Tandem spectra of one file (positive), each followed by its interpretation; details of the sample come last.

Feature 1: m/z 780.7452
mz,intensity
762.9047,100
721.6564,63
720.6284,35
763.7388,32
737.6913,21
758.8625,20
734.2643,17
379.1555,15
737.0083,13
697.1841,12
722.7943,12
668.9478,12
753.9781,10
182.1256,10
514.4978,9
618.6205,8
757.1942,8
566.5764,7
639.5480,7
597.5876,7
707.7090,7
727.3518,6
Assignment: Tentative composition C49H98NO5+. RT = 70.5 min

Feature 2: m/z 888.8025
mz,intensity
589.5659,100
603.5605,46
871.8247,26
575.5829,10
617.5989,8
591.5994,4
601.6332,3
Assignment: Tentative composition C56H106NO6+. RT = 70.3 min

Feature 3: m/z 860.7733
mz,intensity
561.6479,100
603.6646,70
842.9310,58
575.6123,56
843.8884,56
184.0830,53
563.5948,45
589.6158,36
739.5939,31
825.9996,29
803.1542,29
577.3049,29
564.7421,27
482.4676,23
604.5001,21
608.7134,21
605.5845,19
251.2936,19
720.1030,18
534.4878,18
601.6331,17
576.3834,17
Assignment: Ion formula C54H102NO6+; adduct and structure open. A better scan would help confirm this. RT = 69.6 min

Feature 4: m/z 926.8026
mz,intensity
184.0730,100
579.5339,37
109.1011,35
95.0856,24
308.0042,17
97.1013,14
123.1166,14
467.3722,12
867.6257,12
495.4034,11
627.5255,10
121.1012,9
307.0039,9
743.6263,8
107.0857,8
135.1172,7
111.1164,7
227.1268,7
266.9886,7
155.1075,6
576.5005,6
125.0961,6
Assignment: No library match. No confident formula. Fragments with one fitting formula: 155.1075 C9H15O2+, 135.1172 C10H15+, 125.0961 C8H13O+, 123.1166 C9H15+, 121.1012 C9H13+, 111.1164 C8H15+, 109.1011 C8H13+, 107.0857 C8H11+, 97.1013 C7H13+, 95.0856 C7H11+. RT = 69.7 min

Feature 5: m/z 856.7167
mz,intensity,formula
184.0279,100,C8H9O3P+•
592.5509,5,
600.6378,5,
839.0732,3,
599.6224,3,
573.5901,3,
796.7842,2,
Assignment: Tentative composition C50H99NO7P+. A better scan would help confirm this. Estimated probability 0.73. RT = 70.1 min

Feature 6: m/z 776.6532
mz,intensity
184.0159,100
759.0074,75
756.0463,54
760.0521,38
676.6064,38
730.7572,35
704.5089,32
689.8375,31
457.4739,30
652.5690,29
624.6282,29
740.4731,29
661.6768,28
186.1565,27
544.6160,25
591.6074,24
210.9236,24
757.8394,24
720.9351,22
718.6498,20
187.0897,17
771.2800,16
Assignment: Tentative composition C44H91NO7P+. A better scan would help confirm this. RT = 69.8 min

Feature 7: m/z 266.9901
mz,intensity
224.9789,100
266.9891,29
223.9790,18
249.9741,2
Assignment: Likely inorganic or metal-containing ion. Estimated probability 0.80. RT = 70.3 min

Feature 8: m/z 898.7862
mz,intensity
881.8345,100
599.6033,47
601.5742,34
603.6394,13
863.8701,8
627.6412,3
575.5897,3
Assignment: Tentative composition C57H104NO6+. A better scan would help confirm this. Some main peaks are unassigned, so the spectrum may be mixed. RT = 69.5 min

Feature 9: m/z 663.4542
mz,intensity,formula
495.2654,100,C30H40O4P+
551.3279,58,C34H48O4P+
439.2026,17,C26H32O4P+
607.3900,11,C38H56O4P+ (loss of C4H8)
Assignment: [M+H]+ of C42H63O4P, probably Tris(2,4-di-tert-butylphenyl)phosphate, CC(C)(C)c1ccc(OP(=O)(Oc2ccc(C(C)(C)C)cc2C(C)(C)C)Oc2ccc(C(C)(C)C)cc2C(C)(C)C)c(C(C)(C)C)c1. Likely class: Organic phosphoric acids and derivatives. Estimated probability 0.80. RT = 69.9 min.
Ranked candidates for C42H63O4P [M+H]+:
Tris(2,4-di-tert-butylphenyl)phosphate, CC(C)(C)c1ccc(OP(=O)(Oc2ccc(C(C)(C)C)cc2C(C)(C)C)Oc2ccc(C(C)(C)C)cc2C(C)(C)C)c(C(C)(C)C)c1 80%
tris(3,5-ditert-butylphenyl) phosphate, CC(C)(C)c1cc(OP(=O)(Oc2cc(C(C)(C)C)cc(C(C)(C)C)c2)Oc2cc(C(C)(C)C)cc(C(C)(C)C)c2)cc(C(C)(C)C)c1 4%
other 16%

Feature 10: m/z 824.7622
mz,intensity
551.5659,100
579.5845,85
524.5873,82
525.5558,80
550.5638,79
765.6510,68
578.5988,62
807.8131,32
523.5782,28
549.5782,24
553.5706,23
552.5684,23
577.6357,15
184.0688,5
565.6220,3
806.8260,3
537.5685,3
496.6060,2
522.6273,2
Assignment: Tentative composition C51H100NO6+. What was isolated is the M+2 isotope of that ion. RT = 69.8 min

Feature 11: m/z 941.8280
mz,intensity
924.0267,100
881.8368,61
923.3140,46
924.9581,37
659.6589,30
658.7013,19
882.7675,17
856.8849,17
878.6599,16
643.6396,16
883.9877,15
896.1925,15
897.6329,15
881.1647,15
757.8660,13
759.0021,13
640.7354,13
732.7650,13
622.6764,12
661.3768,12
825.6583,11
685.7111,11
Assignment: Tentative composition C59H109N2O6+. This ion alone may not settle the call. RT = 70.2 min

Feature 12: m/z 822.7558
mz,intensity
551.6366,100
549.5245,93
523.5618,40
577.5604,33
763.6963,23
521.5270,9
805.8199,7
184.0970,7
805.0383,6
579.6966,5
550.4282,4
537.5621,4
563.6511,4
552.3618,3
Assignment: Tentative composition C51H100NO6+. RT = 70.1 min

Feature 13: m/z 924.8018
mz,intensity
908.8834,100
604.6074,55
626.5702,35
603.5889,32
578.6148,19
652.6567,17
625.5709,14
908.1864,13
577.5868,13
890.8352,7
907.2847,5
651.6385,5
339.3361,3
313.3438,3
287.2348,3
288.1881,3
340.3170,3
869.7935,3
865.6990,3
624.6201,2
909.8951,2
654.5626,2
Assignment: Tentative composition C59H106NO6+. RT = 69.9 min

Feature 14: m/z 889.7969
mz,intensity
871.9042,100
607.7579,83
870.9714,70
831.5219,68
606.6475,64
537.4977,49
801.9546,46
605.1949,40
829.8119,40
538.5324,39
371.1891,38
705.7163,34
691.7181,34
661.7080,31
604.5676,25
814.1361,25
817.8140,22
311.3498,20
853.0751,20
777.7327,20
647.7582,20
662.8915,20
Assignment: Tentative composition C55H105N2O6+. This ion alone may not settle the call. RT = 70.0 min

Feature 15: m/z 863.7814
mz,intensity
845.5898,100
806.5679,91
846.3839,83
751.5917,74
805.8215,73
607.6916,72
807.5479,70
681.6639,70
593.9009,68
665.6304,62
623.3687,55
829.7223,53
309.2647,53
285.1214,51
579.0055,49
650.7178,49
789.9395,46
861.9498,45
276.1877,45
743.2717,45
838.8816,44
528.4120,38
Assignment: Tentative composition C53H103N2O6+. This ion alone may not settle the call. RT = 69.9 min

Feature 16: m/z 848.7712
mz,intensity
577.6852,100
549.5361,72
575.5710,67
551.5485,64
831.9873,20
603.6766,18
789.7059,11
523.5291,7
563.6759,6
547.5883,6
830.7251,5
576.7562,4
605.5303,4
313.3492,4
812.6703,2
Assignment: Tentative composition C53H102NO6+. RT = 70.2 min

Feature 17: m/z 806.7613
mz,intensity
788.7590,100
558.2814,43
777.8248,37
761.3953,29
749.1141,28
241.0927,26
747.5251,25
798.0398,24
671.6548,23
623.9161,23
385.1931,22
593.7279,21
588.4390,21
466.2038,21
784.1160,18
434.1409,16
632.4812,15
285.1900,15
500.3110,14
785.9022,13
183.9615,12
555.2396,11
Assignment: Tentative composition C51H100NO5+. RT = 70.5 min

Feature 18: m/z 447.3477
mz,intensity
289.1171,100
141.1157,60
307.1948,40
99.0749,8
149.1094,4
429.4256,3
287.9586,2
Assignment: Tentative composition C28H47O4+. Some main peaks are unassigned, so the spectrum may be mixed. RT = 69.5 min

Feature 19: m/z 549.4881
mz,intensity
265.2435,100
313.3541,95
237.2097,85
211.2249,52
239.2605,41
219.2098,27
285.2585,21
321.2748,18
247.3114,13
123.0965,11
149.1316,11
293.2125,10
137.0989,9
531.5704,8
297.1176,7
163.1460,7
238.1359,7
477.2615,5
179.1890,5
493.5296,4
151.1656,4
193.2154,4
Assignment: Ion formula C35H65O4+; adduct and structure open. A better scan would help confirm this. RT = 70.0 min

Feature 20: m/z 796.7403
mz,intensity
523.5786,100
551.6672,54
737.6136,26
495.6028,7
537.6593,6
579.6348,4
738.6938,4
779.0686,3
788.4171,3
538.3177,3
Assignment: Tentative composition C49H98NO6+. RT = 69.9 min

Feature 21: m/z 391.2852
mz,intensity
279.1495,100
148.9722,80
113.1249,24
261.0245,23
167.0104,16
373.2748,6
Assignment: Tentative composition C24H39O4+. A better scan would help confirm this. Some main peaks are unassigned, so the spectrum may be mixed. RT = 69.5 min

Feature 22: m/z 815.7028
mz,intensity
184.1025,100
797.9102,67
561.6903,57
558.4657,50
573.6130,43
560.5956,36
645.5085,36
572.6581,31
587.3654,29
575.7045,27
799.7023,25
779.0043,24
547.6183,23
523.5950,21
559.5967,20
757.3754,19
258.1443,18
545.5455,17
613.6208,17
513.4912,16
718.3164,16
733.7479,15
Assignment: Tentative composition C47H96N2O6P+. A better scan would help confirm this. RT = 69.6 min

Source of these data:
Organism or sample type: Homo sapiens
Mass spectrometer: LTQ Orbitrap Velos
Strain: Calu-3
Extract: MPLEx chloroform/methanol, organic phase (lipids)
Time: 0 h
Material: cultured lung cells, lipid extract
Method: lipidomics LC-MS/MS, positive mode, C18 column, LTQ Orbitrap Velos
Treatment: mock infection
Title: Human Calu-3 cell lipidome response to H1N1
